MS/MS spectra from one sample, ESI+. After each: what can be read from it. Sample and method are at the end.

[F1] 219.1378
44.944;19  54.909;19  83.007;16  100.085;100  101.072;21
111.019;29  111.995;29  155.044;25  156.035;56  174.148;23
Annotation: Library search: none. Formula: undetermined. Retention time: 2462 s.

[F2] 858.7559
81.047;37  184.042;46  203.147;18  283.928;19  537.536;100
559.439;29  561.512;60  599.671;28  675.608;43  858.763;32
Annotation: Ion formula probably C54H100NO6+. Retention time: 2462 s.

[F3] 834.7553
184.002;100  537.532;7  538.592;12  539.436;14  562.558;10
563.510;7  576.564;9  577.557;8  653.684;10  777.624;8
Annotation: Ion formula probably C52H100NO6+. Retention time: 2462 s.

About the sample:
Species: Homo sapiens
Acquired on: Orbitrap Eclipse
Sample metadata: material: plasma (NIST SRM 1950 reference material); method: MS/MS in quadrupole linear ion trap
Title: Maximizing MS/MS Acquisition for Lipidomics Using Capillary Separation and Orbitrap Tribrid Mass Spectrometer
